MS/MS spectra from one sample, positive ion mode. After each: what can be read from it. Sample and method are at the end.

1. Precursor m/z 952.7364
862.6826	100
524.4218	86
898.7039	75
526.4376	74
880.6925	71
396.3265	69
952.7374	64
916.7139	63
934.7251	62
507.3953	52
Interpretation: Losses from the precursor: H2O to 934.7251, 2 H2O to 916.7139, 3 H2O to 898.7039. No formula scored well. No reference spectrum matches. tR 550 s.

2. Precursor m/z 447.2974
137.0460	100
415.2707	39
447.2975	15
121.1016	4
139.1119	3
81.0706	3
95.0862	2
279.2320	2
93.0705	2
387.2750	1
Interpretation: Losses from the precursor: CH4O to 415.2707. Small ions: 137.0460 C5H5N4O+. Ranked ion formulas (unconfirmed): C24H39N4O4+ (100% of fragment height). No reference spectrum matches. tR 534 s.

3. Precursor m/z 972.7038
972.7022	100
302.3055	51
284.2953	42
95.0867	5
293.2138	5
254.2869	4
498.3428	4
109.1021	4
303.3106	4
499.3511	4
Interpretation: Small ions: 109.1021 C8H13+. No formula scored well. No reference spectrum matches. tR 536 s.

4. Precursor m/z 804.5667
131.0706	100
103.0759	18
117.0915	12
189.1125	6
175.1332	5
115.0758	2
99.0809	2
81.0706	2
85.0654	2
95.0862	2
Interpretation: C39H82NO15+; most likely C39H78O15 as [M+NH4]+. No structure assigned. tR 542 s.
Fragment ions: m/z 103.0759 C5H11O2+; m/z 117.0915 C6H13O2+; m/z 131.0706 C6H11O3+; m/z 175.1332 C9H19O3+; m/z 189.1125 C9H17O4+
Possible structures for C39H78O15 [M+NH4]+ (probability): CC(O)COC(C)COC(C)COC(C)COC(C)COC(C)COC(C)COC(C)COC(C)COC(C)COC(C)COC(C)COC(C)C(=O)O (in silico): 0.07; CC(O)COC(C)COC(C)COC(C)COC(C)COC(C)COC(C)COC(C)COC(C)COC(C)COC(C)COC(C)COCCC(=O)O: 0.06; not listed: 0.87

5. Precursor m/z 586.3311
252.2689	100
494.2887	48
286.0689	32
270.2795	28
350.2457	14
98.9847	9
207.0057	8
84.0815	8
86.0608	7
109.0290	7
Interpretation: Small ions: 109.0290 C6H5O2+, 86.0608 C4H8NO+, 84.0815 C5H10N+. No formula scored well. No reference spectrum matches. tR 532 s.

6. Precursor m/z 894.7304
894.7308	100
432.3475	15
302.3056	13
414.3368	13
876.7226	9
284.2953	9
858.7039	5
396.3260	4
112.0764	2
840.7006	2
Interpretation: Losses from the precursor: H2O to 876.7226, 3 H2O to 840.7006. Small ions: 112.0764 C6H10NO+. No formula scored well. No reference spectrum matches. tR 537 s.

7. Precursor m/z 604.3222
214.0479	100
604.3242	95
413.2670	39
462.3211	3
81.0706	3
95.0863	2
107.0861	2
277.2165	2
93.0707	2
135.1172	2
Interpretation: Tentative composition C34H47NNaO7+. A better scan would help confirm this. tR 537 s.
Fragment ions: m/z 214.0479 C10H9NNaO3+; m/z 413.2670 C24H38NaO4+; m/z 604.3242 C34H47NNaO7+ (precursor)
Possible structures for C34H47NO7 [M+Na]+ (probability): CC(CCC(=O)O)C1CCC2C3C(O)CC4CC(OC(=O)CC5C(=O)Nc6ccccc65)CCC4(C)C3CC(O)C12C (in silico): 0.11; not listed: 0.89

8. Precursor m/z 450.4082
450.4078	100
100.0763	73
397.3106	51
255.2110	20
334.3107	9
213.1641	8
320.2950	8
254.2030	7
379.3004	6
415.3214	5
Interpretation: C27H52N3O2+; most likely C27H51N3O2 as [M+H]+. No structure assigned. tR 531 s.
Fragment ions: m/z 100.0763 C5H10NO+; m/z 213.1641 C16H21+; m/z 320.2950 C21H38NO+; m/z 334.3107 C22H40NO+; m/z 450.4078 C27H52N3O2+ (precursor)
Possible structures for C27H51N3O2 [M+H]+ (probability): CCCCCC=CCC=CCCCCCCCC(=O)NCCCCNCCCNC(C)=O (in silico): 0.08; not listed: 0.92

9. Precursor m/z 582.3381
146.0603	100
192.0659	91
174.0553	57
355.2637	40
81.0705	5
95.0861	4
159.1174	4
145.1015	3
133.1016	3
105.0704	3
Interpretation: Small ions: 81.0705 C6H9+. Ranked ion formulas (unconfirmed): C29H48N3O9+ (97% of fragment height). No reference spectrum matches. tR 538 s.

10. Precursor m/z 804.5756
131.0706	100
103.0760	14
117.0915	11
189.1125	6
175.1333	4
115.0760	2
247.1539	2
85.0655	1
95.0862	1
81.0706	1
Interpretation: Small ions: 131.0706 C6H11O3+, 117.0915 C6H13O2+, 103.0760 C5H11O2+. No formula scored well. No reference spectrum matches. tR 541 s.

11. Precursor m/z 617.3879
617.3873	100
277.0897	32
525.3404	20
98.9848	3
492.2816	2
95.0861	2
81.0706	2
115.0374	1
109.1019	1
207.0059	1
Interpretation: Tentative composition C30H58NaO11+. tR 555 s.
Fragment ions: m/z 81.0706 C6H9+; m/z 95.0861 C7H11+; m/z 115.0374 C3H8NaO3+; m/z 277.0897 C9H18NaO8+; m/z 525.3404 C27H50NaO8+ (loss of C3H8O3); m/z 617.3873 C30H58NaO11+ (precursor)

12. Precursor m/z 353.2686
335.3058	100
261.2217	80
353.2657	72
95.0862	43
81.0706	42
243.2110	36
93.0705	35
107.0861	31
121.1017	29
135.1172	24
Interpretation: Small ions: 135.1172 C10H15+, 121.1017 C9H13+, 107.0861 C8H11+, 95.0862 C7H11+, 93.0705 C7H9+, 81.0706 C6H9+. No formula scored well. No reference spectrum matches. tR 535 s.

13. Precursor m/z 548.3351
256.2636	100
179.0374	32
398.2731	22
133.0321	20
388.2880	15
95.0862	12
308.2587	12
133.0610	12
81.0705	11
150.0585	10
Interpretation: Tentative composition C26H50N3O7S+. A better scan would help confirm this. tR 557 s.
Fragment ions: m/z 81.0705 C6H9+; m/z 95.0862 C7H11+; m/z 133.0321 C5H9O2S+; m/z 133.0610 C4H9N2O3+; m/z 150.0585 C5H12NO2S+; m/z 179.0374 C6H11O4S+; m/z 256.2636 C16H34NO+; m/z 308.2587 C19H34NO2+; m/z 388.2880 C21H42NO3S+; m/z 398.2731 C22H40NO3S+

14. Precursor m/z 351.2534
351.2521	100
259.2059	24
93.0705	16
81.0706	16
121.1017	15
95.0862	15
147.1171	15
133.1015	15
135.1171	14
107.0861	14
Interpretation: A weak lead: MG 18:4, C21H34O4, [M+H]+. tR 536 s.
Fragment ions: m/z 81.0706 C6H9+; m/z 93.0705 C7H9+; m/z 95.0862 C7H11+; m/z 107.0861 C8H11+; m/z 121.1017 C9H13+; m/z 133.1015 C10H13+; m/z 135.1171 C10H15+; m/z 147.1171 C11H15+; m/z 259.2059 C18H27O+ (loss of C3H8O3); m/z 351.2521 C21H35O4+ (precursor)

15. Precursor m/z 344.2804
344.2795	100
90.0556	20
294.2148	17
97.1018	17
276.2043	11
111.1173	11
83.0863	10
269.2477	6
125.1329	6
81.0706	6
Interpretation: Tentative composition C19H38NO4+. Another ion of the same compound would help confirm this. tR 540 s.
Fragment ions: m/z 81.0706 C6H9+; m/z 83.0863 C6H11+; m/z 97.1018 C7H13+; m/z 111.1173 C8H15+; m/z 125.1329 C9H17+; m/z 269.2477 C17H33O2+ (loss of C2H5NO2); m/z 344.2795 C19H38NO4+ (precursor)

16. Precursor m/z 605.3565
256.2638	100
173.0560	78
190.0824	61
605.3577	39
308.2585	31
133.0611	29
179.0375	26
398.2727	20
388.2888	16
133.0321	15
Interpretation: Small ions: 173.0560 C6H9N2O4+. No formula scored well. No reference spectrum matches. tR 546 s.

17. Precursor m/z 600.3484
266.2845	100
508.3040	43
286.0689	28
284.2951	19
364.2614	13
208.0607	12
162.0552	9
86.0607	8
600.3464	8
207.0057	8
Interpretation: Small ions: 86.0607 C4H8NO+. No formula scored well. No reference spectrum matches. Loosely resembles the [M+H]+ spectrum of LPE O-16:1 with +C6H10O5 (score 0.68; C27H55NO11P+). tR 554 s.

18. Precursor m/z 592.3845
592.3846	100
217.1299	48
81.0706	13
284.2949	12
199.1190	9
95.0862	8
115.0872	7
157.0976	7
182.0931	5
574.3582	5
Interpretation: Small ions: 157.0976 C7H13N2O2+, 115.0872 C5H11N2O+, 95.0862 C7H11+, 81.0706 C6H9+. No formula scored well. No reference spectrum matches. tR 552 s.

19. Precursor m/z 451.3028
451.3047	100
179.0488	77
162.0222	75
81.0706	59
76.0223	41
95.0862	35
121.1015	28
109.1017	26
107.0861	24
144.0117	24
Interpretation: Small ions: 121.1015 C9H13+, 109.1017 C8H13+, 107.0861 C8H11+, 95.0862 C7H11+, 81.0706 C6H9+. No formula scored well. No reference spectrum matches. tR 549 s.

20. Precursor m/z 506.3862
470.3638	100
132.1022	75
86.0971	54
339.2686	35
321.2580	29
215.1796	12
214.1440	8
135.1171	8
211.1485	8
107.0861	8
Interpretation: Likely leucinodeoxycholic acid, CC(C)CC(NC(=O)CCC(C)C1CCC2C3CCC4CC(O)CCC4(C)C3CC(O)C12C)C(=O)O or a close isomer (C30H51NO5, [M+H]+). Likely class: Steroids and steroid derivatives. tR 537 s.
Fragment ions: m/z 86.0971 C5H12N+; m/z 107.0861 C8H11+; m/z 132.1022 C6H14NO2+; m/z 135.1171 C10H15+; m/z 211.1485 C16H19+; m/z 214.1440 C11H20NO3+; m/z 215.1796 C16H23+; m/z 470.3638 C30H48NO3+ (loss of 2 H2O)
Possible structures for C30H51NO5 [M+H]+ (probability): leucinodeoxycholic acid, CC(C)CC(NC(=O)CCC(C)C1CCC2C3CCC4CC(O)CCC4(C)C3CC(O)C12C)C(=O)O: 0.74; Ile-DCA, CCC(C)C(NC(=O)CCC(C)C1CCC2C3CCC4CC(O)CCC4(C)C3CC(O)C12C)C(=O)O: 0.03; not listed: 0.23

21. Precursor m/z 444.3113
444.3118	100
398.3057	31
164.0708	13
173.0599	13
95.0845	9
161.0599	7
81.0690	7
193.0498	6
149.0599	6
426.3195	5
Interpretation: C27H42NO4+; most likely C27H41NO4 as [M+H]+. No structure assigned. tR 540 s.
Fragment ions: m/z 149.0599 C9H9O2+; m/z 161.0599 C10H9O2+; m/z 164.0708 C9H10NO2+; m/z 173.0599 C11H9O2+; m/z 193.0498 C10H9O4+; m/z 398.3057 C26H40NO2+ (loss of CH2O2); m/z 444.3118 C27H42NO4+ (precursor)
Possible structures for C27H41NO4 [M+H]+ (probability): CCC=CCC=CCC=CCCCCCCCCNC(Cc1ccc(O)c(O)c1)C(=O)O (in silico): 0.19; not listed: 0.81

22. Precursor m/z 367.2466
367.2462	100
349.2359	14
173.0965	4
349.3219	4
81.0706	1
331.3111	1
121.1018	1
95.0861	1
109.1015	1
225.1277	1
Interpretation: [M+Na]+ of C19H36O5; a weak lead is bempedoic acid, CC(C)(CCCCCC(O)CCCCCC(C)(C)C(=O)O)C(=O)O or something close to it. tR 530 s.
Fragment ions: m/z 81.0706 C6H9+; m/z 95.0861 C7H11+; m/z 109.1015 C8H13+; m/z 121.1018 C9H13+; m/z 173.0965 C12H13O+; m/z 349.2359 C19H34NaO4+ (loss of H2O); m/z 367.2462 C19H36NaO5+ (precursor)
Possible structures for C19H36O5 [M+Na]+ (probability): bempedoic acid, CC(C)(CCCCCC(O)CCCCCC(C)(C)C(=O)O)C(=O)O: 0.70; 10-hydroxynonadecanedioic acid, O=C(O)CCCCCCCCC(O)CCCCCCCCC(=O)O: 0.05; not listed: 0.25

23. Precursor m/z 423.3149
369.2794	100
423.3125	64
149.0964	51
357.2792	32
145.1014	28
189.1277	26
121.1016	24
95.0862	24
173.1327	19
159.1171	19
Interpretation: Small ions: 173.1327 C13H17+, 159.1171 C12H15+, 149.0964 C10H13O+, 145.1014 C11H13+, 121.1016 C9H13+, 95.0862 C7H11+. No formula scored well. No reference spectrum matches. tR 535 s.

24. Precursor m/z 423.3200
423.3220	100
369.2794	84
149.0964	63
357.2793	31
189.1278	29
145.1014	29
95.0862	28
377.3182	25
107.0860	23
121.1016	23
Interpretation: Small ions: 149.0964 C10H13O+, 145.1014 C11H13+, 121.1016 C9H13+, 107.0860 C8H11+, 95.0862 C7H11+. No formula scored well. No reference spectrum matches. tR 535 s.

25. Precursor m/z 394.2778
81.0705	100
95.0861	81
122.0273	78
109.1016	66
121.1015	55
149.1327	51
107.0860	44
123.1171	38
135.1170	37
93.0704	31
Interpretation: Tentatively S-geranylgeranyl-cysteine, CC(C)=CCCC(C)=CCCC(C)=CCCC(C)=CCSCC(N)C(=O)O (C23H39NO2S, [M+H]+). tR 556 s.
Fragment ions: m/z 81.0705 C6H9+; m/z 93.0704 C7H9+; m/z 95.0861 C7H11+; m/z 107.0860 C8H11+; m/z 109.1016 C8H13+; m/z 121.1015 C9H13+; m/z 122.0273 C3H8NO2S+; m/z 123.1171 C9H15+; m/z 135.1170 C10H15+; m/z 149.1327 C11H17+
Possible structures for C23H39NO2S [M+H]+ (probability): S-geranylgeranyl-cysteine, CC(C)=CCCC(C)=CCCC(C)=CCCC(C)=CCSCC(N)C(=O)O: 0.59; CC(C)=CCCC(C)=CCC(C=C(C)CCC=C(C)C)SCC(N)C(=O)O: 0.06; CC(C)=CCCC(C)=CCCC(C)=CCCC(C)=CCNC(CS)C(=O)O: 0.05; CC(C)=CCCC(C)=CCCC(C)=CCCC(C)=CCOC(=O)C(N)CS: 0.03; not listed: 0.27

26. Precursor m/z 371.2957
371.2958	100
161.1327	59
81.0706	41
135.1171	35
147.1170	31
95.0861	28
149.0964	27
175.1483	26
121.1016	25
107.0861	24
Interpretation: Likely Methyl Deoxycholate, COC(=O)CCC(C)C1CCC2C3CCC4CC(O)CCC4(C)C3CC(O)C12C or a close isomer (C25H42O4, [M+H-2H2O]+). Likely class: Steroids and steroid derivatives. tR 541 s.
Fragment ions: m/z 81.0706 C6H9+; m/z 95.0861 C7H11+; m/z 107.0861 C8H11+; m/z 121.1016 C9H13+; m/z 135.1171 C10H15+; m/z 147.1170 C11H15+; m/z 149.0964 C10H13O+; m/z 161.1327 C12H17+; m/z 175.1483 C13H19+; m/z 371.2958 C25H39O2+ (precursor)
Possible structures (probability): Methyl Deoxycholate, COC(=O)CCC(C)C1CCC2C3CCC4CC(O)CCC4(C)C3CC(O)C12C as [M+H-2H2O]+: 0.24; COC(=O)CCC(C)C1CCC2C3C(O)CC4CC(O)CCC4(C)C3CCC12C as [M+H-2H2O]+: 0.06; COC(=O)CCC(C)C1CCC2C3CCC4C=CCCC4(C)C3CC(O)C12C as [M+H-H2O]+: 0.05; COC(=O)CCC(C)C1CCC2C3CCC4CC(O)CCC4(C)C3C(O)CC12C as [M+H-2H2O]+: 0.05; CC(CCC(=O)O)C1(C)CCC2C3C(O)CC4CC(O)CCC4(C)C3CCC21C as [M+H-2H2O]+: 0.03; not listed: 0.57

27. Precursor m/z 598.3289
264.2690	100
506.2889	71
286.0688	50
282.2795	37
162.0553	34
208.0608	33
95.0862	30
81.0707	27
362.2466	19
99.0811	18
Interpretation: Small ions: 99.0811 C6H11O+, 95.0862 C7H11+, 81.0707 C6H9+. No formula scored well. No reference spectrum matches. tR 531 s.

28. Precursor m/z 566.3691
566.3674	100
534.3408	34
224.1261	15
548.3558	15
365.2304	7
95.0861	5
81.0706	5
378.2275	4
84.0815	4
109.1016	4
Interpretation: Small ions: 109.1016 C8H13+, 95.0861 C7H11+, 84.0815 C5H10N+, 81.0706 C6H9+. Ranked ion formulas (unconfirmed): C29H53NNaO8+ (100% of fragment height). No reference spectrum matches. tR 553 s.

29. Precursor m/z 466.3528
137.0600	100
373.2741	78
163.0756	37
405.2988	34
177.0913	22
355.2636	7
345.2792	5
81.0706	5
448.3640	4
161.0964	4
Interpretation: Tentative composition C25H49NNaO5+. Another ion of the same compound would help confirm this. tR 542 s.
Fragment ions: m/z 81.0706 C6H9+; m/z 137.0600 C8H9O2+; m/z 161.0964 C11H13O+; m/z 163.0756 C10H11O2+; m/z 177.0913 C11H13O2+; m/z 345.2792 C23H37O2+; m/z 405.2988 C23H42NaO4+ (loss of C2H7NO)

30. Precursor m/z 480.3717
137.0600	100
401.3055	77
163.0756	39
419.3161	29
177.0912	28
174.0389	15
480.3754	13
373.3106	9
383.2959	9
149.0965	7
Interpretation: Small ions: 149.0965 C10H13O+. No formula scored well. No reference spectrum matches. tR 531 s.

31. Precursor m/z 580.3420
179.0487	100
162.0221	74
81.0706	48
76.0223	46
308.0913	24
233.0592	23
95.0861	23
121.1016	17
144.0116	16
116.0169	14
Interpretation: Tentative composition C30H50N3O6S+. tR 546 s.
Fragment ions: m/z 76.0223 C2H6NS+; m/z 81.0706 C6H9+; m/z 95.0861 C7H11+; m/z 116.0169 C4H6NOS+; m/z 121.1016 C9H13+; m/z 144.0116 C5H6NO2S+; m/z 162.0221 C5H8NO3S+

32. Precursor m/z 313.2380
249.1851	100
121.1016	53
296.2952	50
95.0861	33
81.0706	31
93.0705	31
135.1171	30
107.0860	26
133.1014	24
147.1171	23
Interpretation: [M+H]+ of C18H32O4; a weak lead is dimethyl (E)-hexadec-7-enedioate, COC(=O)CCCCCC=CCCCCCCCC(=O)OC or something close to it. tR 544 s.
Fragment ions: m/z 81.0706 C6H9+; m/z 93.0705 C7H9+; m/z 95.0861 C7H11+; m/z 107.0860 C8H11+; m/z 121.1016 C9H13+; m/z 133.1014 C10H13+; m/z 135.1171 C10H15+; m/z 147.1171 C11H15+; m/z 249.1851 C16H25O2+ (loss of C2H8O2)
Possible structures for C18H32O4 [M+H]+ (probability): dimethyl (E)-hexadec-7-enedioate, COC(=O)CCCCCC=CCCCCCCCC(=O)OC: 0.35; not listed: 0.65

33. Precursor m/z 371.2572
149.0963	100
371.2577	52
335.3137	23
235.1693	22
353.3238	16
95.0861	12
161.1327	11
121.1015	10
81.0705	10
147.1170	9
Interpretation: [M+H]+ of C24H34O3, probably 3-oxochola-4,6-dien-24-oate, CC(CCC(=O)O)C1CCC2C3C=CC4=CC(=O)CCC4(C)C3CCC12C. tR 555 s.
Fragment ions: m/z 81.0705 C6H9+; m/z 95.0861 C7H11+; m/z 121.1015 C9H13+; m/z 147.1170 C11H15+; m/z 149.0963 C10H13O+; m/z 161.1327 C12H17+; m/z 235.1693 C15H23O2+; m/z 371.2577 C24H35O3+ (precursor)
Possible structures for C24H34O3 [M+H]+ (probability): 3-oxochola-4,6-dien-24-oate, CC(CCC(=O)O)C1CCC2C3C=CC4=CC(=O)CCC4(C)C3CCC12C: 0.84; not listed: 0.16

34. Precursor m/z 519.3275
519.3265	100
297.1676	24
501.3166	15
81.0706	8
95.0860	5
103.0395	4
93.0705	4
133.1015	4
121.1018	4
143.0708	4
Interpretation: Losses from the precursor: H2O to 501.3166. Ranked ion formulas (unconfirmed): C25H47N2O9+ (92% of fragment height); C29H47N2O4S+ (96% of fragment height). If right, neutral C25H46N2O9, [M+H]+. Assuming C25H47N2O9+: main product ions: 501.3166 C25H45N2O8+, 297.1676 C11H25N2O7+, 143.0708 C7H11O3+, 133.1015 C10H13+, 121.1018 C9H13+, 103.0395 C4H7O3+, 95.0860 C7H11+, 93.0705 C7H9+, 81.0706 C6H9+. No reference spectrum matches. tR 555 s.

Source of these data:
Organism or sample type: Mus musculus
Acquired on: Q Exactive
Preparation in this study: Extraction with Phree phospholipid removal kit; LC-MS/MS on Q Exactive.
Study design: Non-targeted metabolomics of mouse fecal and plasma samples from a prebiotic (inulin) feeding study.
Material: feces
Treatment: inulin prebiotic
Extract: Phree phospholipid removal kit
Project: Plasma and Fecal Samples
